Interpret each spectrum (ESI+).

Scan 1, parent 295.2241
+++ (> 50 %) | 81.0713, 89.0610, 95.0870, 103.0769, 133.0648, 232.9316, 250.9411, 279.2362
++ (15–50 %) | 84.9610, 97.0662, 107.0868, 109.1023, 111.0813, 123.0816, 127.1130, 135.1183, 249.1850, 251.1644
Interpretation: Best ion formula, uncertain: C18H31O3+. A better scan would help confirm this. RT = 287 s.
Fragment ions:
- 251.1644 C15H23O3+
- 249.1850 C16H25O2+
- 135.1183 C10H15+
- 133.0648 C9H9O+
- 127.1130 C8H15O+
- 123.0816 C8H11O+
- 111.0813 C7H11O+
- 109.1023 C8H13+
- 107.0868 C8H11+
- 103.0769 C5H11O2+
- 97.0662 C6H9O+
- 95.0870 C7H11+
- 81.0713 C6H9+

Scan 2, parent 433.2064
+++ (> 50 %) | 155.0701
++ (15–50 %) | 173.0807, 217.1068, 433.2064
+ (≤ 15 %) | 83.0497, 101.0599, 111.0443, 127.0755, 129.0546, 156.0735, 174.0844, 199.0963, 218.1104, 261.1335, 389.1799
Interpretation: Tentatively 1,4,7,14,17,20-hexaoxacyclohexacosane-8,13,21,26-tetrone, O=C1CCCCC(=O)OCCOCCOC(=O)CCCCC(=O)OCCOCCO1 (C20H32O10, [M+H]+). Likely class: Carboxylic acids and derivatives. RT = 274 s.
Candidates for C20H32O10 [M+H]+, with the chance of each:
- 1,4,7,14,17,20-hexaoxacyclohexacosane-8,13,21,26-tetrone, O=C1CCCCC(=O)OCCOCCOC(=O)CCCCC(=O)OCCOCCO1: 67%
- not listed: 33%
Fragment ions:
- 433.2064 precursor
- 389.1799 C18H29O9+
- 217.1068 C10H17O5+
- 173.0807 C8H13O4+
- 155.0701 C8H11O3+
- 129.0546 C6H9O3+
- 127.0755 C7H11O2+
- 111.0443 C6H7O2+
- 83.0497 C5H7O+

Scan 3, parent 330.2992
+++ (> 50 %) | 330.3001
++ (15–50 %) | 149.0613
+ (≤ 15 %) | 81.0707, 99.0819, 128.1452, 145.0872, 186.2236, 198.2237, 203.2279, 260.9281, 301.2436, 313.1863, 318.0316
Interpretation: Best ion formula, uncertain: C19H40NO3+. A better scan would help confirm this. RT = 272 s.
Fragment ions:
- 330.3001 precursor
- 198.2237 C13H28N+
- 186.2236 C12H28N+
- 145.0872 C7H13O3+
- 128.1452 C8H18N+
- 99.0819 C6H11O+
- 81.0707 C6H9+

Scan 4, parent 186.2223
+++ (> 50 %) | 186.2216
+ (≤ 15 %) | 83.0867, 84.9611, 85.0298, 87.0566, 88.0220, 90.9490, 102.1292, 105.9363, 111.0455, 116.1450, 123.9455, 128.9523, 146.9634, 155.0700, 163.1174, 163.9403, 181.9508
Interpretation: Best ion formula, uncertain: C12H28N+. May be an in-source fragment. RT = 269 s

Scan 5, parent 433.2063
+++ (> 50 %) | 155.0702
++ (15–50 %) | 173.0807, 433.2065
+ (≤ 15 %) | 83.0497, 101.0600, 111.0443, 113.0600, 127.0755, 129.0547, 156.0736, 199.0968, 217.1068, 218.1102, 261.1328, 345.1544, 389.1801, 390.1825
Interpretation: Tentatively 1,4,7,14,17,20-hexaoxacyclohexacosane-8,13,21,26-tetrone, O=C1CCCCC(=O)OCCOCCOC(=O)CCCCC(=O)OCCOCCO1 (C20H32O10, [M+H]+). Likely class: Carboxylic acids and derivatives. RT = 290 s.
Candidates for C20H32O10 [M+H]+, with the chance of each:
- 1,4,7,14,17,20-hexaoxacyclohexacosane-8,13,21,26-tetrone, O=C1CCCCC(=O)OCCOCCOC(=O)CCCCC(=O)OCCOCCO1: 67%
- not listed: 33%
Fragment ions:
- 433.2065 precursor
- 389.1801 C18H29O9+
- 217.1068 C10H17O5+
- 173.0807 C8H13O4+
- 155.0702 C8H11O3+
- 129.0547 C6H9O3+
- 127.0755 C7H11O2+
- 111.0443 C6H7O2+
- 83.0497 C5H7O+

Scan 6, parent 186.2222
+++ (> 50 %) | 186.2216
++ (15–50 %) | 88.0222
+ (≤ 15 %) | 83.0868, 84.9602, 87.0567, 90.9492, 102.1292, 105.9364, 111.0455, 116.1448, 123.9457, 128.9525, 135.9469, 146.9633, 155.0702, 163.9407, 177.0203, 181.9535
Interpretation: Best ion formula, uncertain: C12H28N+. May be an in-source fragment. RT = 284 s

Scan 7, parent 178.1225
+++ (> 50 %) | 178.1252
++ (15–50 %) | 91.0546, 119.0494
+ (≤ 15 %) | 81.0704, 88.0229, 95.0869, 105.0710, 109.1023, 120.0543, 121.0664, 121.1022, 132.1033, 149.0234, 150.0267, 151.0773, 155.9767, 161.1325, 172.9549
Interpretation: Candidate ion formulas, none certain: C11H16NO+, score 0.48. Precursor loses C3H9N to 119.0494. Small ions: 95.0869 C7H11+, 91.0546 C7H7+, 81.0704 C6H9+. Commonly read as 91.0546 (benzyl or tropylium), though other structures fit. RT = 285 s

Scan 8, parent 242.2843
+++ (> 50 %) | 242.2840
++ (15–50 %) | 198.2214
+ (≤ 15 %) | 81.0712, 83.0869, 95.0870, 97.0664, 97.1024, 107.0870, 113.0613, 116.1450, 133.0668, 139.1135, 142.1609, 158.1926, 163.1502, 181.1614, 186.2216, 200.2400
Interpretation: Composition C16H36N+; not identified further. RT = 275 s

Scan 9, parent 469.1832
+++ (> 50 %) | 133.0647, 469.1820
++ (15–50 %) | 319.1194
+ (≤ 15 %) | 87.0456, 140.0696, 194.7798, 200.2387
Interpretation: Best ion formula, uncertain: C24H30NaO8+. RT = 276 s.
Fragment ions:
- 469.1820 precursor
- 319.1194 C17H19O6+
- 133.0647 C9H9O+
- 87.0456 C4H7O2+

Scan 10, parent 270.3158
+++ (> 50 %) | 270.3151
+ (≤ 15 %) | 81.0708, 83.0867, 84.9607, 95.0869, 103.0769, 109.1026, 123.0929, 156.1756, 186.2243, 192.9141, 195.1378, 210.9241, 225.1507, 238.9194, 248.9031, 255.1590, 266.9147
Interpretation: Best ion formula, uncertain: C18H40N+. RT = 272 s

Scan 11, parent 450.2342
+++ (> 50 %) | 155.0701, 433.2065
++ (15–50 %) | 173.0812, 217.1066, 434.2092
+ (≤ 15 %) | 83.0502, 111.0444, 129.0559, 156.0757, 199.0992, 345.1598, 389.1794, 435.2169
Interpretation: Likely 1,4,7,14,17,20-hexaoxacyclohexacosane-8,13,21,26-tetrone, O=C1CCCCC(=O)OCCOCCOC(=O)CCCCC(=O)OCCOCCO1 (C20H32O10, [M+NH4]+). Likely class: Carboxylic acids and derivatives. RT = 292 s.
Candidates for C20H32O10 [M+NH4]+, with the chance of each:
- 1,4,7,14,17,20-hexaoxacyclohexacosane-8,13,21,26-tetrone, O=C1CCCCC(=O)OCCOCCOC(=O)CCCCC(=O)OCCOCCO1: 74%
- not listed: 26%
Fragment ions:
- 433.2065 C20H33O10+
- 389.1794 C18H29O9+
- 217.1066 C10H17O5+
- 173.0812 C8H13O4+
- 155.0701 C8H11O3+
- 111.0444 C6H7O2+

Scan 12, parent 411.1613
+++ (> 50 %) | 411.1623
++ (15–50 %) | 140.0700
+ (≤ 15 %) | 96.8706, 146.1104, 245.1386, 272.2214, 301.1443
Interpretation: Composition C18H28NaO9+; not identified further. This ion alone may not settle the call. RT = 285 s

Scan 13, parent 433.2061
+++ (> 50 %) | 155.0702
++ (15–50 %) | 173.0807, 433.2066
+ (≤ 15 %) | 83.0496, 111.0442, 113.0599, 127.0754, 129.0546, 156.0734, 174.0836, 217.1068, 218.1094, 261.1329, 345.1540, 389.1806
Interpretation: Tentatively 1,4,7,14,17,20-hexaoxacyclohexacosane-8,13,21,26-tetrone, O=C1CCCCC(=O)OCCOCCOC(=O)CCCCC(=O)OCCOCCO1 (C20H32O10, [M+H]+). Likely class: Carboxylic acids and derivatives. RT = 279 s.
Candidates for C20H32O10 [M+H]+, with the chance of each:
- 1,4,7,14,17,20-hexaoxacyclohexacosane-8,13,21,26-tetrone, O=C1CCCCC(=O)OCCOCCOC(=O)CCCCC(=O)OCCOCCO1: 67%
- not listed: 33%
Fragment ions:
- 433.2066 precursor
- 389.1806 C18H29O9+
- 217.1068 C10H17O5+
- 173.0807 C8H13O4+
- 155.0702 C8H11O3+
- 129.0546 C6H9O3+
- 127.0754 C7H11O2+
- 111.0442 C6H7O2+
- 83.0496 C5H7O+

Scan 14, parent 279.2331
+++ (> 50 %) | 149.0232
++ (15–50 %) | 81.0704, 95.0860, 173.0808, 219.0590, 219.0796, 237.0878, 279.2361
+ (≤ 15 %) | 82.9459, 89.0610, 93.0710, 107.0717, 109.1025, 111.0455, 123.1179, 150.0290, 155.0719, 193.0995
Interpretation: Best ion formula, uncertain: C18H31O2+. A better scan would help confirm this. RT = 281 s

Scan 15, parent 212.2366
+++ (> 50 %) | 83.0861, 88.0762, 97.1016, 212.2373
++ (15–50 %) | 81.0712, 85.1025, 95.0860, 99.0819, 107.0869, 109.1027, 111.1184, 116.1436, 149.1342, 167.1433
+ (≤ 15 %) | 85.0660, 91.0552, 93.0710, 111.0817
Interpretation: Small ions: 116.1436 C7H18N+, 97.1016 C7H13+, 85.1025 C6H13+, 83.0861 C6H11+. RT = 276 s

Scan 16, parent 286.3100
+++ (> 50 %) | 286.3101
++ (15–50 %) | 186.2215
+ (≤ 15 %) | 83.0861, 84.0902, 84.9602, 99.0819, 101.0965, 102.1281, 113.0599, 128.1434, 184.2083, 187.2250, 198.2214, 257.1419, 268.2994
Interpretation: Best ion formula, uncertain: C18H40NO+. A better scan would help confirm this. RT = 275 s.
Fragment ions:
- 286.3101 precursor
- 268.2994 C18H38N+
- 198.2214 C13H28N+
- 186.2215 C12H28N+
- 128.1434 C8H18N+
- 102.1281 C6H16N+
- 101.0965 C6H13O+
- 83.0861 C6H11+

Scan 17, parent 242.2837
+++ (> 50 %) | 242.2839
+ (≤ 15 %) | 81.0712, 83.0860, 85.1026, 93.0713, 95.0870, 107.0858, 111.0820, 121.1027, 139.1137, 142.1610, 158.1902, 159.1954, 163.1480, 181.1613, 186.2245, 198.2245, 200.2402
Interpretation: Composition C16H36N+; not identified further. RT = 280 s

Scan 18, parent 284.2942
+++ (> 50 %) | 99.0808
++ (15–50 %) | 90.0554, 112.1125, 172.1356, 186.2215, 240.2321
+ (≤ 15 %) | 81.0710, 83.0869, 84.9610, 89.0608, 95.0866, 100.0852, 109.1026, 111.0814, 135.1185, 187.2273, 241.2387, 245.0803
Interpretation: Small ions: 112.1125 C7H14N+, 83.0869 C6H11+. RT = 282 s

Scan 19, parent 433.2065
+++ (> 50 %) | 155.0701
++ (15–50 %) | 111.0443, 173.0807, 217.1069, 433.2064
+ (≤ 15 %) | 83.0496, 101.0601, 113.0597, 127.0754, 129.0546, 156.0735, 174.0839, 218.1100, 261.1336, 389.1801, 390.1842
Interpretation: Tentatively 1,4,7,14,17,20-hexaoxacyclohexacosane-8,13,21,26-tetrone, O=C1CCCCC(=O)OCCOCCOC(=O)CCCCC(=O)OCCOCCO1 (C20H32O10, [M+H]+). Likely class: Carboxylic acids and derivatives. RT = 284 s.
Candidates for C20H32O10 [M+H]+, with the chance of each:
- 1,4,7,14,17,20-hexaoxacyclohexacosane-8,13,21,26-tetrone, O=C1CCCCC(=O)OCCOCCOC(=O)CCCCC(=O)OCCOCCO1: 67%
- not listed: 33%
Fragment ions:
- 433.2064 precursor
- 389.1801 C18H29O9+
- 217.1069 C10H17O5+
- 173.0807 C8H13O4+
- 155.0701 C8H11O3+
- 129.0546 C6H9O3+
- 127.0754 C7H11O2+
- 111.0443 C6H7O2+
- 83.0496 C5H7O+

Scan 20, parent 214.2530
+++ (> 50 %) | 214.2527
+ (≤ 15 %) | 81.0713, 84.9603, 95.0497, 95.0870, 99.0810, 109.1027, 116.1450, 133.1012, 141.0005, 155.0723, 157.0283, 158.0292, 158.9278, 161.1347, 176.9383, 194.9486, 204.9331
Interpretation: Best ion formula, uncertain: C14H32N+. A better scan would help confirm this. RT = 268 s

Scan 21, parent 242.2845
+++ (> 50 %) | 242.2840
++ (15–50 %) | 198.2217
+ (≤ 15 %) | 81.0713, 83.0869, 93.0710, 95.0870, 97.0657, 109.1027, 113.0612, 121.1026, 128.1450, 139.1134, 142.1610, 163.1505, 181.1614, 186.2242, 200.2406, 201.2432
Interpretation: Composition C16H36N+; not identified further. RT = 269 s

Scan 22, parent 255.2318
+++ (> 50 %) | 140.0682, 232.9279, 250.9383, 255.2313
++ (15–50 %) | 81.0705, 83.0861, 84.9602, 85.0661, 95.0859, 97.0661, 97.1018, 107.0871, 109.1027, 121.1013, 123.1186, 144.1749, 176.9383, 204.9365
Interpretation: Composition C16H31O2+; not identified further. RT = 284 s

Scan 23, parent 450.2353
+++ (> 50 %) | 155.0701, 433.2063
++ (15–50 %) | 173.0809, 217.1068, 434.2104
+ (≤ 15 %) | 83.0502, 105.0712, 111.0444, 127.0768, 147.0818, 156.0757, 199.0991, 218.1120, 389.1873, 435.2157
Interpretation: Likely 1,4,7,14,17,20-hexaoxacyclohexacosane-8,13,21,26-tetrone, O=C1CCCCC(=O)OCCOCCOC(=O)CCCCC(=O)OCCOCCO1 (C20H32O10, [M+NH4]+). Likely class: Carboxylic acids and derivatives. RT = 281 s.
Candidates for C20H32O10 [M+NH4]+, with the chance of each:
- 1,4,7,14,17,20-hexaoxacyclohexacosane-8,13,21,26-tetrone, O=C1CCCCC(=O)OCCOCCOC(=O)CCCCC(=O)OCCOCCO1: 73%
- not listed: 27%
Fragment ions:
- 433.2063 C20H33O10+
- 217.1068 C10H17O5+
- 173.0809 C8H13O4+
- 155.0701 C8H11O3+
- 111.0444 C6H7O2+

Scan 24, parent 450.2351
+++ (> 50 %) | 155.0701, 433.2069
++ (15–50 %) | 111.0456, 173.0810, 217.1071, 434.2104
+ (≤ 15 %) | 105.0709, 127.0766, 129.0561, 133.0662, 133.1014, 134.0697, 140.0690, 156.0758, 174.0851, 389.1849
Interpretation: Likely 1,4,7,14,17,20-hexaoxacyclohexacosane-8,13,21,26-tetrone, O=C1CCCCC(=O)OCCOCCOC(=O)CCCCC(=O)OCCOCCO1 (C20H32O10, [M+NH4]+). Likely class: Carboxylic acids and derivatives. RT = 276 s.
Candidates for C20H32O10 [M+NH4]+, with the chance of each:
- 1,4,7,14,17,20-hexaoxacyclohexacosane-8,13,21,26-tetrone, O=C1CCCCC(=O)OCCOCCOC(=O)CCCCC(=O)OCCOCCO1: 73%
- not listed: 27%
Fragment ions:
- 433.2069 C20H33O10+
- 389.1849 C18H29O9+
- 217.1071 C10H17O5+
- 173.0810 C8H13O4+
- 155.0701 C8H11O3+
- 133.1014 C10H13+
- 111.0456 C6H7O2+

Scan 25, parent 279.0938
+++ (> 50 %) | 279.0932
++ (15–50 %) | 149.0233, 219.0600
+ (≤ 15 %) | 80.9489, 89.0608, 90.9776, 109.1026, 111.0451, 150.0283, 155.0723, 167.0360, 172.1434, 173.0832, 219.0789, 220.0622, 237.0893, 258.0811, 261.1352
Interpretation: Best ion formula, uncertain: C18H16OP+. RT = 276 s

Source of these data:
Organism or sample type: Homo sapiens
Instrument: Q Exactive
Preparation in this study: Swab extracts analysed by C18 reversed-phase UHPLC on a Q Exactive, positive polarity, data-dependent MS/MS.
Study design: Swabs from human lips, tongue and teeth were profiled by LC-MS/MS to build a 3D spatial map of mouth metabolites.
Material: mouth swab
Method: C18 RP-UHPLC, Q Exactive, positive mode
Title: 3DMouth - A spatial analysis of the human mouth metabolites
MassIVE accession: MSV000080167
